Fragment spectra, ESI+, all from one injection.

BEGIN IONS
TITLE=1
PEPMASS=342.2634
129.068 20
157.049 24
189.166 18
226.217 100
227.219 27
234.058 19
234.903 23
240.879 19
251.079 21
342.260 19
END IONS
Ion formula probably C19H36NO4+. This scan alone may not settle the call. Some main peaks are unassigned, so the spectrum may be mixed. RT = 7.3 min CE 15.

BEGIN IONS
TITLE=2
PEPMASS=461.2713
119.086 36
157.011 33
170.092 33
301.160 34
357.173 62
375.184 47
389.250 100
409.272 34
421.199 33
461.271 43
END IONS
Ion formula probably C21H42NaO9+. This scan alone may not settle the call. RT = 6.9 min CE 15.

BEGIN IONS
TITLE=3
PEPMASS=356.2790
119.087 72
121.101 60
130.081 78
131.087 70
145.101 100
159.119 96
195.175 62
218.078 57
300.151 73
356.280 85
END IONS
Small ions: 119.087 C9H11+. RT = 7.5 min CE 15.

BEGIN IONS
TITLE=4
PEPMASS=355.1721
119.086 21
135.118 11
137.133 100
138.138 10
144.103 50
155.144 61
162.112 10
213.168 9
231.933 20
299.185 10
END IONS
Ion C16H28NaO7+, likely [M+Na]+ of C16H28O7; structure open. This scan alone may not settle the call. The spectrum may be mixed. RT = 6.8 min CE 15.
Ranked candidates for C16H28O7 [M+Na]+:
23% CC1CCC(C(C)C)C(OC2OC(C(=O)O)C(O)C(O)C2O)C1
77% something else

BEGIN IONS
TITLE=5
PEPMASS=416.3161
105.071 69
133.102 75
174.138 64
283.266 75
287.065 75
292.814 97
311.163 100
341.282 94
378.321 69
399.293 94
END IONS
The ion is C26H42NO3+. This scan alone may not settle the call. Some main peaks are unassigned, so the spectrum may be mixed. RT = 7.5 min CE 15.

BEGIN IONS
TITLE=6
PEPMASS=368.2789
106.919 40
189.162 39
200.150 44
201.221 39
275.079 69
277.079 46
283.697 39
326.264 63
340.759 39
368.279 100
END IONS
Ion formula probably C21H38NO4+. This scan alone may not settle the call. Some main peaks are unassigned, so the spectrum may be mixed. RT = 7.4 min CE 15.

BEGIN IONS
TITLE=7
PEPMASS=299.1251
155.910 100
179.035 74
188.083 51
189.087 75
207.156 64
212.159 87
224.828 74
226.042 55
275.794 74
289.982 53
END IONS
Ion formula probably C16H20NaO4+. This ion alone may not settle the call. Some main peaks are unassigned, so the spectrum may be mixed. RT = 7.5 min CE 15.

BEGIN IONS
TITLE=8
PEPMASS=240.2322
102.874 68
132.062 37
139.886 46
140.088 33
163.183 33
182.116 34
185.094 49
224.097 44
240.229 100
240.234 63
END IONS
The ion is C15H30NO+. This scan alone may not settle the call. Some main peaks are unassigned, so the spectrum may be mixed. RT = 7.4 min CE 15.

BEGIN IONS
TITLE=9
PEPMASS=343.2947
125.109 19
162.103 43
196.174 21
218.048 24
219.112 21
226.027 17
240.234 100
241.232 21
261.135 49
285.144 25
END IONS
Ion formula probably C19H39N2O3+. Some main peaks are unassigned, so the spectrum may be mixed. RT = 7.4 min CE 15.

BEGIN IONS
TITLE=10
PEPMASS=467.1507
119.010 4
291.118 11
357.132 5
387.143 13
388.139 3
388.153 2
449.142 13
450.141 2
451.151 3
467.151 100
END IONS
Neutral losses: H2O to 449.142, C6H8O6 to 291.118. Ion formula probably C20H28NaO11+. This scan alone may not settle the call. RT = 7.0 min CE 15.

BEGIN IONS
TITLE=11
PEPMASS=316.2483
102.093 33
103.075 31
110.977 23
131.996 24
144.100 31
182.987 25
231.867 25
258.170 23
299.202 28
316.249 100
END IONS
Ion formula probably C17H34NO4+. This scan alone may not settle the call. Some main peaks are unassigned, so the spectrum may be mixed. RT = 6.9 min CE 15.

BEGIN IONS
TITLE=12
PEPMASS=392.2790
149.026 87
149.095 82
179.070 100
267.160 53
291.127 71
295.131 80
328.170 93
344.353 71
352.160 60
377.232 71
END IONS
Ion formula probably C23H38NO4+. Some main peaks are unassigned, so the spectrum may be mixed. RT = 7.6 min CE 15.

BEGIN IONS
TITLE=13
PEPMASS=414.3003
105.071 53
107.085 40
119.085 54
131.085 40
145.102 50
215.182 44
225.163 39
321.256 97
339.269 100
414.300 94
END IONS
Neutral losses: C2H5NO2 to 339.269. [M+H-2H2O]+ of C26H43NO5; a weak lead is glycodeoxycholic acid, CC(CCC(=O)NCC(=O)O)C1CCC2C3CCC4CC(O)CCC4(C)C3CC(O)C12C or something close to it. Likely class: Steroids and steroid derivatives. RT = 7.1 min CE 15.

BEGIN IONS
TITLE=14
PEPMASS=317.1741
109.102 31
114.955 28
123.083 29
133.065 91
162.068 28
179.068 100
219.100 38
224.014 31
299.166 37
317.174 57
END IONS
Neutral losses: H2O to 299.166. Ion formula probably C19H25O4+. Some main peaks are unassigned, so the spectrum may be mixed. RT = 7.6 min CE 15.

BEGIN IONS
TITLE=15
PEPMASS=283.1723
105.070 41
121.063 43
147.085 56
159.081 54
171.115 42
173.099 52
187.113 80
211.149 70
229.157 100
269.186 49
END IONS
Small ions: 105.070 C8H9+. Formula candidates: C16H27O2S+ (score 0.38, explains 67%). The spectrum may be mixed. RT = 7.1 min CE 15.

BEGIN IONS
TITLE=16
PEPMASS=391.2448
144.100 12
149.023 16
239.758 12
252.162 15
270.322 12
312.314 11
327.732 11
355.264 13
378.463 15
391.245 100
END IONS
Ion formula probably C21H36NaO5+. The call may need more than this one scan. RT = 7.5 min CE 15.

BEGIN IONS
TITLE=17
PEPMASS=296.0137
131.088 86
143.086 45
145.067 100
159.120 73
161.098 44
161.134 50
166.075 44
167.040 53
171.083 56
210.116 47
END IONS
Unassigned. RT = 6.9 min CE 15.

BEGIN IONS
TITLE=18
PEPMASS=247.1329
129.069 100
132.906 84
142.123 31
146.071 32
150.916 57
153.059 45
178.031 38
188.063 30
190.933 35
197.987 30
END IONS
Ion formula probably C15H19O3+. Some main peaks are unassigned, so the spectrum may be mixed. RT = 6.8 min CE 15.

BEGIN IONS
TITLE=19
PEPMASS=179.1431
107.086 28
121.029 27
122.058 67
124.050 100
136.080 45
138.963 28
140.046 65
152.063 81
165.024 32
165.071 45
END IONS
Ion formula probably C12H19O+. This ion alone may not settle the call. Some main peaks are unassigned, so the spectrum may be mixed. RT = 6.9 min CE 15.

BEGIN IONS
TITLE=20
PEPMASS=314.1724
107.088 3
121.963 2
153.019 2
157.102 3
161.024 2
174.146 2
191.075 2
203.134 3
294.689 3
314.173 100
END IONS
Ion formula probably C17H25NNaO3+. This ion alone may not settle the call. RT = 7.0 min CE 15.

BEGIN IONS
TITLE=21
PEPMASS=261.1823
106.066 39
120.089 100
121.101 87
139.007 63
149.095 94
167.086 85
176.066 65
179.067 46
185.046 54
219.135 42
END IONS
Neutral losses: C3H6 to 219.135. Ion formula probably C17H25O2+. Possibly formed in the source. Some main peaks are unassigned, so the spectrum may be mixed. RT = 7.4 min CE 15.

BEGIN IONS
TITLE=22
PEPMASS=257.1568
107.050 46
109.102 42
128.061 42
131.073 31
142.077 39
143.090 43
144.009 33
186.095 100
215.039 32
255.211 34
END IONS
Small ions: 109.102 C8H13+, 107.050 C7H7O+. RT = 6.9 min CE 15.

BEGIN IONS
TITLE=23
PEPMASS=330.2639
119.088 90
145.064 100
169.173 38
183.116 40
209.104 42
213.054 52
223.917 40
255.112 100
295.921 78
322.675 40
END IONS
Ion formula probably C18H36NO4+. This scan alone may not settle the call. Some main peaks are unassigned, so the spectrum may be mixed. RT = 7.1 min CE 15.

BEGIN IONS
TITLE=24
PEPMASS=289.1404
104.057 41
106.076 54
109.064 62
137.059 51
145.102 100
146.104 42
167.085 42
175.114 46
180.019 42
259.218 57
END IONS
Ion formula probably C15H22NaO4+. The spectrum may be mixed. RT = 7.3 min CE 15.

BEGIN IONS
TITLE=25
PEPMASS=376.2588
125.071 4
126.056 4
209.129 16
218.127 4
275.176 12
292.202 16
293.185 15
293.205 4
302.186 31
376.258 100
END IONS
Tentatively CC(C)(C)C(=O)Nc1cc(NC(=O)C(C)(C)C)cc(NC(=O)C(C)(C)C)c1 (C21H33N3O3, [M+H]+). RT = 7.7 min CE 15.
Ranked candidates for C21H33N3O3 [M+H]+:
69% CC(C)(C)C(=O)Nc1cc(NC(=O)C(C)(C)C)cc(NC(=O)C(C)(C)C)c1
31% something else

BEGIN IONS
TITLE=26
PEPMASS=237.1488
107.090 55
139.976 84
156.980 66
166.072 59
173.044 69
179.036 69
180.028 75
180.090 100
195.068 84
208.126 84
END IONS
Ion formula probably C14H21O3+. This scan alone may not settle the call. Some main peaks are unassigned, so the spectrum may be mixed. RT = 7.6 min CE 15.

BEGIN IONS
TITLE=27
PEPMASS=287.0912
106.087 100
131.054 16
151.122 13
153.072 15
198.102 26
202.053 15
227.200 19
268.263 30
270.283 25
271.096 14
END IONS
The ion is C16H15O5+. This scan alone may not settle the call. Some main peaks are unassigned, so the spectrum may be mixed. RT = 7.4 min CE 15.

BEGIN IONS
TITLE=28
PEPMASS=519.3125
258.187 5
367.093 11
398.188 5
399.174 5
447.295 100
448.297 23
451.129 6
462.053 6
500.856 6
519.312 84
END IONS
Ion C24H48NaO10+, likely [M+Na]+ of C24H48O10; structure open. Likely class: Carboxylic acids and derivatives. This scan alone may not settle the call. RT = 7.2 min CE 15.
Ranked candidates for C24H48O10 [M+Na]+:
16% CC(O)COC(C)COC(C)COC(C)COC(C)COC(C)COC(C)COCCC(=O)O
3% CC(O)COC(C)COC(C)COC(C)COC(C)COC(C)COC(C)COC(C)C(=O)O (in silico)
81% something else

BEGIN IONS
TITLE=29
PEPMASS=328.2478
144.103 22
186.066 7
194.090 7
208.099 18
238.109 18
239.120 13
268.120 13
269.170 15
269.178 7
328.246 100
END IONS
Ion formula probably C18H34NO4+. RT = 7.0 min CE 15.

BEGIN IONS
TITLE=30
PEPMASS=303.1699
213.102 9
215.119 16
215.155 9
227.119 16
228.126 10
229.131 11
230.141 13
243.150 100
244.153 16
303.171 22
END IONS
Neutral losses: C2H4O2 to 243.150. [M+H]+ of C17H22N2O3; a weak lead is CCC1=C(C)C(=O)NC1=Cc1[nH]c(C)c(CCC(=O)O)c1C or something close to it. RT = 7.0 min CE 15.
Ranked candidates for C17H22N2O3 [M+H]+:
19% CCC1=C(C)C(=O)NC1=Cc1[nH]c(C)c(CCC(=O)O)c1C
4% CCC1=C(CC)C(=Cc2[nH]cc(CCC(=O)O)c2C)NC1=O
3% CCC1=C(C)C(=O)NC1=Cc1cc(C)c(CCCC(=O)O)[nH]1
74% something else

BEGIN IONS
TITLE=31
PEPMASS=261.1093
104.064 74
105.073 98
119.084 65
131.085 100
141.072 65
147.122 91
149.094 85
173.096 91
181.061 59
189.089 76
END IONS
Not annotated. The spectrum may be mixed. RT = 7.2 min CE 15.

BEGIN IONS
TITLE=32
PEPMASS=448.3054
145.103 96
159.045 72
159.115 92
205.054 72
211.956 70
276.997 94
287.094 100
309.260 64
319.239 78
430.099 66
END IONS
The ion is C26H42NO5+. This scan alone may not settle the call. Some main peaks are unassigned, so the spectrum may be mixed. RT = 7.3 min CE 15.

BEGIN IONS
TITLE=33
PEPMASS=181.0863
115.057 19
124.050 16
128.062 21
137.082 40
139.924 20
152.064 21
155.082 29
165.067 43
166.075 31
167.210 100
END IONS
No confident match or formula. RT = 7.2 min CE 15.

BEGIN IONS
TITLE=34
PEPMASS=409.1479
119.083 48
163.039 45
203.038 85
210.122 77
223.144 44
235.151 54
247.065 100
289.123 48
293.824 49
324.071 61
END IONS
Ion formula probably C20H25O9+. This ion alone may not settle the call. Some main peaks are unassigned, so the spectrum may be mixed. RT = 7.1 min CE 15.

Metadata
Mass spectrometer: Waters SYNAPT G2-S
